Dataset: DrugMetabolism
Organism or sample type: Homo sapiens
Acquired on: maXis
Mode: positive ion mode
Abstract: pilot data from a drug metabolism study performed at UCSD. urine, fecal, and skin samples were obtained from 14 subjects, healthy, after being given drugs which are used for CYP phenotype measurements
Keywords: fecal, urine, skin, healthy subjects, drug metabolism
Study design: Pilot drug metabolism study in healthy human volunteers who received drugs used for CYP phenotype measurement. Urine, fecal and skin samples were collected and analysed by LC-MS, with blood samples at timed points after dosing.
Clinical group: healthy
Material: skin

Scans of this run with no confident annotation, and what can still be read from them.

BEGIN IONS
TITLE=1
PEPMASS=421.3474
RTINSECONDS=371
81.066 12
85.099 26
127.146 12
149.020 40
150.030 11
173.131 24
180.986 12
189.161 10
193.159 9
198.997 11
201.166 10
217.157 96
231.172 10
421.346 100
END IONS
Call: Ion formula probably C30H45O+. This scan alone may not settle the call.

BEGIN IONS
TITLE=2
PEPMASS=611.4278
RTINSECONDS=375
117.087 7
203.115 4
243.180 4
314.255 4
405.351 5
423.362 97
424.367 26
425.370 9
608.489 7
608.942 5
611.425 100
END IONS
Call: Ion formula probably C36H60NaO6+.

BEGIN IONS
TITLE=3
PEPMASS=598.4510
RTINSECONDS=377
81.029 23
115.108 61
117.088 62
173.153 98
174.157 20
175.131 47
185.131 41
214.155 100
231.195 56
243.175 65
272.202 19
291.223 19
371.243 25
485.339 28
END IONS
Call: Ion C30H64NO10+, likely [M+NH4]+ of C30H60O10; structure open. This scan alone may not settle the call.

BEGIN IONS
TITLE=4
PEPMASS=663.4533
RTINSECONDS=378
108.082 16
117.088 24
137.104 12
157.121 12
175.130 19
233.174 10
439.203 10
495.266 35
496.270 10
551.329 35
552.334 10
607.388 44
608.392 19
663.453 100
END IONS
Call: Neutral losses: C4H8 to 607.388. Fragments: 607.388 C38H56O4P+, 551.329 C34H48O4P+, 495.266 C30H40O4P+. Tentatively Tris(2,4-di-tert-butylphenyl)phosphate, CC(C)(C)c1ccc(OP(=O)(Oc2ccc(C(C)(C)C)cc2C(C)(C)C)Oc2ccc(C(C)(C)C)cc2C(C)(C)C)c(C(C)(C)C)c1 (C42H63O4P, [M+H]+).

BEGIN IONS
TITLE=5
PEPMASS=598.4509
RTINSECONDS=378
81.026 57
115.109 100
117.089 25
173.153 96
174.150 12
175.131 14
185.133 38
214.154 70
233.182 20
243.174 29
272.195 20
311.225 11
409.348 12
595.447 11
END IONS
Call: Ion C30H64NO10+, likely [M+NH4]+ of C30H60O10; structure open. This scan alone may not settle the call.

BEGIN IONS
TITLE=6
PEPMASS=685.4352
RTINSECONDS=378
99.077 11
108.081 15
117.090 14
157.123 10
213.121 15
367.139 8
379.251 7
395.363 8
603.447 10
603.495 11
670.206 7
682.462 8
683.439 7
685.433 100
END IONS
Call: Composition C42H63NaO4P+; not identified further. This ion alone may not settle the call.

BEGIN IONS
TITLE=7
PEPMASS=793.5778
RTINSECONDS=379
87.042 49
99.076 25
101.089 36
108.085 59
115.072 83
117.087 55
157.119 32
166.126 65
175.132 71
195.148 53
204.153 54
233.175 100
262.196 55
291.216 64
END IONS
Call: Ion formula probably C44H83NaO8P+. This ion alone may not settle the call.

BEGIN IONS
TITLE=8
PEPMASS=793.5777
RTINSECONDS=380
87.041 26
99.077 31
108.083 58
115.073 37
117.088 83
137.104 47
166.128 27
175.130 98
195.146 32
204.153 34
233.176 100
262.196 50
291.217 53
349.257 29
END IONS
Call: Ion formula probably C44H83NaO8P+. This ion alone may not settle the call.

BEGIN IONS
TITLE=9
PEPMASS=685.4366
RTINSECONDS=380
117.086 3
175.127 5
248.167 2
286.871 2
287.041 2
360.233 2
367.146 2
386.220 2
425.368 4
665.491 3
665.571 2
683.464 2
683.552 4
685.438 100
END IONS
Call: Composition C42H63NaO4P+; not identified further. This ion alone may not settle the call.

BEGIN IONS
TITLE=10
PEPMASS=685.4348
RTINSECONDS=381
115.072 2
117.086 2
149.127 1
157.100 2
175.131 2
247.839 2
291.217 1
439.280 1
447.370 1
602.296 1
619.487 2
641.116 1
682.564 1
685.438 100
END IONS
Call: Composition C42H63NaO4P+; not identified further. This ion alone may not settle the call.

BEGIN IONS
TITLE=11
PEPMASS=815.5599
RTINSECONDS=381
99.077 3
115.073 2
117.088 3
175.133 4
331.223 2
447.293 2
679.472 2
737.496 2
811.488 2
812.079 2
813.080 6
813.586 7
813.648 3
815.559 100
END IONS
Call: Ion formula probably C46H81NaO8P+. This ion alone may not settle the call.

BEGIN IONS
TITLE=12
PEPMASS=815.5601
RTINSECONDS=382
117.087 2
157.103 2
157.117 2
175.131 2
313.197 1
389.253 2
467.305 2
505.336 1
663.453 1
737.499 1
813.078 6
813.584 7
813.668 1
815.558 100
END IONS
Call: Ion formula probably C46H81NaO8P+. This ion alone may not settle the call.

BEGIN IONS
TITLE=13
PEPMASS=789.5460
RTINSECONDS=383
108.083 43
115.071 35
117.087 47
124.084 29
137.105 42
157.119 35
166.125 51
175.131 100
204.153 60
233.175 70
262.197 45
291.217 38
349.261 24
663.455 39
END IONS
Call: Ion formula probably C46H78O8P+. This ion alone may not settle the call. Some main peaks are unassigned, so the spectrum may be mixed.

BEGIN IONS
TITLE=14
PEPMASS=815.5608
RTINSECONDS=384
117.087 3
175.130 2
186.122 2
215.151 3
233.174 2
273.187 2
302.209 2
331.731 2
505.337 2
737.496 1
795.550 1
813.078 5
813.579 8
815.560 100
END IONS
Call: Ion formula probably C46H81NaO8P+. This ion alone may not settle the call.

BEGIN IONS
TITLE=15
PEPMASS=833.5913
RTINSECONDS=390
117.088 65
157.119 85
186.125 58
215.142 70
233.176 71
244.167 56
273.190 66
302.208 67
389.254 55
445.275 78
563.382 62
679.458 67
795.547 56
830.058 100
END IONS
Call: Ion formula probably C48H83NO8P+. What was isolated is the M+1 isotope of that ion.

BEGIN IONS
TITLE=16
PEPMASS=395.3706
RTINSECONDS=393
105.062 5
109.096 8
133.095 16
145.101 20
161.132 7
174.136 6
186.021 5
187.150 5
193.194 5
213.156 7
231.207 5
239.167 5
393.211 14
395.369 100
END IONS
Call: Ion formula probably C29H47+. This scan alone may not settle the call.

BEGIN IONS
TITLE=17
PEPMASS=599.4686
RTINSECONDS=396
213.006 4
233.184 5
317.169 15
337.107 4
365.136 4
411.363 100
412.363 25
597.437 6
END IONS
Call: Ion formula probably C38H63O5+. This scan alone may not settle the call.
Ranked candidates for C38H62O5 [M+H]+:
- CCC(CCC(C)C1CCC2C3C(=O)C=C4CC(OC(=O)CCCCCCCC(=O)O)CCC4(C)C3CCC12C)C(C)C (in silico): 11%
- something else: 89%

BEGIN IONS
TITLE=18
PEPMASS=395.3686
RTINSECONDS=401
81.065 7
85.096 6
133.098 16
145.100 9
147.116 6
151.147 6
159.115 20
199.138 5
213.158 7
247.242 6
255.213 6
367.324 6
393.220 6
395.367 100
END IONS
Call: Ion formula probably C29H47+. This scan alone may not settle the call.

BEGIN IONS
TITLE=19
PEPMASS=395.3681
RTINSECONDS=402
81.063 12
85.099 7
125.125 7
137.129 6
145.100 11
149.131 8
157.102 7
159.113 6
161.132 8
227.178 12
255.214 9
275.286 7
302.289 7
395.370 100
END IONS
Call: Ion formula probably C29H47+. This scan alone may not settle the call.

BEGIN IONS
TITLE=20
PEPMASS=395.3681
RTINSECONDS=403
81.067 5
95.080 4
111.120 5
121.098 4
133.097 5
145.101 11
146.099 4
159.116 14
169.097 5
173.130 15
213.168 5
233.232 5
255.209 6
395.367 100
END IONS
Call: Ion formula probably C29H47+. This scan alone may not settle the call.

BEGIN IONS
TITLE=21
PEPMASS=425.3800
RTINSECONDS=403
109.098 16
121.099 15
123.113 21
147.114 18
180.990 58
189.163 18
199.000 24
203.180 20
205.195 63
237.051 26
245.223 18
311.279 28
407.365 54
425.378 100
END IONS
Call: Fragments: 407.365 C30H47+, 205.195 C15H25+. Ion formula probably C30H49O+.

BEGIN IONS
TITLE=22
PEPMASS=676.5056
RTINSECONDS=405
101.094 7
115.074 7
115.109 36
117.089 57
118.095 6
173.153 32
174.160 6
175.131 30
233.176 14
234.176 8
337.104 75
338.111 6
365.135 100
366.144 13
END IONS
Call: Fragments with one fitting formula: 174.160 C8H20N3O+, 118.095 C4H12N3O+.

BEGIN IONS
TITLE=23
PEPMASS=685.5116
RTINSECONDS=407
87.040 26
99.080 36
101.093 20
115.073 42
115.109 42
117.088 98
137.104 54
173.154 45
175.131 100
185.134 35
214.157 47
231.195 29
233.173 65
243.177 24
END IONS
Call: Fragments with one fitting formula: 173.154 C10H21O2+.

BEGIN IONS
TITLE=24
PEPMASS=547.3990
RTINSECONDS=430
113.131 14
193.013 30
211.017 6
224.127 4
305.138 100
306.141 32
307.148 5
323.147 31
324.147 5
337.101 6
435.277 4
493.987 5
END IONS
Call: Peaks explained: 323.147 C17H23O6+, 305.138 C17H21O5+, 193.013 C9H5O5+, 113.131 C8H17+. Ion C33H55O6+, likely [M+H]+ of C33H54O6; structure open. Likely class: Benzene and substituted derivatives.
Ranked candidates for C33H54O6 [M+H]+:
- Tris(2-ethylhexyl)trimellitate, CCCCC(CC)COC(=O)c1ccc(C(=O)OCC(CC)CCCC)c(C(=O)OCC(CC)CCCC)c1: 30%
- trioctyl benzene-1,2,4-tricarboxylate, CCCCCCCCOC(=O)c1ccc(C(=O)OCCCCCCCC)c(C(=O)OCCCCCCCC)c1: 14%
- tris(6-methylheptyl) benzene-1,2,4-tricarboxylate, CC(C)CCCCCOC(=O)c1ccc(C(=O)OCCCCCC(C)C)c(C(=O)OCCCCCC(C)C)c1: 9%
- trioctan-2-yl benzene-1,2,4-tricarboxylate, CCCCCCC(C)OC(=O)c1ccc(C(=O)OC(C)CCCCCC)c(C(=O)OC(C)CCCCCC)c1: 4%
- something else: 43%

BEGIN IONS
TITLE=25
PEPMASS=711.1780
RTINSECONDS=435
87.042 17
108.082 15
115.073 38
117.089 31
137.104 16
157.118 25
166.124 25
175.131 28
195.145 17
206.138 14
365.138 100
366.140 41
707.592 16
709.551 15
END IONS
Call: Fragments with one fitting formula: 108.082 C7H10N+, 87.042 C4H7O2+.

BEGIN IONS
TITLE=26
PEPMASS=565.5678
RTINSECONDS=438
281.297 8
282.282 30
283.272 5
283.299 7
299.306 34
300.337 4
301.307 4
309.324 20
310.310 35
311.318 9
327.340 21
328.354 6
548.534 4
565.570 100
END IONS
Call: Peaks explained: 310.310 C20H40NO+, 309.324 C20H41N2+, 299.306 C18H39N2O+. Ion formula probably C36H73N2O2+.
Ranked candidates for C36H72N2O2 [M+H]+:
- N-[2-(hexadecanoylamino)ethyl]octadecanamide, CCCCCCCCCCCCCCCCCC(=O)NCCNC(=O)CCCCCCCCCCCCCCC: 32%
- N-[4-(hexadecanoylamino)butyl]hexadecanamide, CCCCCCCCCCCCCCCC(=O)NCCCCNC(=O)CCCCCCCCCCCCCCC: 5%
- something else: 63%

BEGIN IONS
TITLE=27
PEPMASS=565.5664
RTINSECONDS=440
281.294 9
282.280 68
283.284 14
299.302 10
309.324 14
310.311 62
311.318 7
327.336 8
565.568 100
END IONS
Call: Assigned ions: 327.336 C20H43N2O+, 310.311 C20H40NO+, 309.324 C20H41N2+, 299.302 C18H39N2O+, 282.280 C18H36NO+, 281.294 C18H37N2+. Likely N-[2-(hexadecanoylamino)ethyl]octadecanamide, CCCCCCCCCCCCCCCCCC(=O)NCCNC(=O)CCCCCCCCCCCCCCC or a close isomer (C36H72N2O2, [M+H]+).
Ranked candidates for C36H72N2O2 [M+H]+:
- N-[2-(hexadecanoylamino)ethyl]octadecanamide, CCCCCCCCCCCCCCCCCC(=O)NCCNC(=O)CCCCCCCCCCCCCCC: 72%
- something else: 28%

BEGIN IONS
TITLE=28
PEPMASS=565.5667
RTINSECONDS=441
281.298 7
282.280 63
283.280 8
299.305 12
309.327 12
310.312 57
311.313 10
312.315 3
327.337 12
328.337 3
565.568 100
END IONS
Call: Fragment formulas: 310.312 C20H40NO+, 299.305 C18H39N2O+, 282.280 C18H36NO+. Likely N-[2-(hexadecanoylamino)ethyl]octadecanamide, CCCCCCCCCCCCCCCCCC(=O)NCCNC(=O)CCCCCCCCCCCCCCC or a close isomer (C36H72N2O2, [M+H]+).
Ranked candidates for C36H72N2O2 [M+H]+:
- N-[2-(hexadecanoylamino)ethyl]octadecanamide, CCCCCCCCCCCCCCCCCC(=O)NCCNC(=O)CCCCCCCCCCCCCCC: 72%
- something else: 28%

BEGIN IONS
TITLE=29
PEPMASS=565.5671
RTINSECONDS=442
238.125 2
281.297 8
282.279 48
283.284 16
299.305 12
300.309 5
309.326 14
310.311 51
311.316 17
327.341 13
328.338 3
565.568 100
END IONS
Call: Fragment formulas: 310.311 C20H40NO+, 309.326 C20H41N2+, 299.305 C18H39N2O+, 282.279 C18H36NO+, 281.297 C18H37N2+. Likely N-[2-(hexadecanoylamino)ethyl]octadecanamide, CCCCCCCCCCCCCCCCCC(=O)NCCNC(=O)CCCCCCCCCCCCCCC or a close isomer (C36H72N2O2, [M+H]+).
Ranked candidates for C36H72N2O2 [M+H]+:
- N-[2-(hexadecanoylamino)ethyl]octadecanamide, CCCCCCCCCCCCCCCCCC(=O)NCCNC(=O)CCCCCCCCCCCCCCC: 72%
- something else: 28%
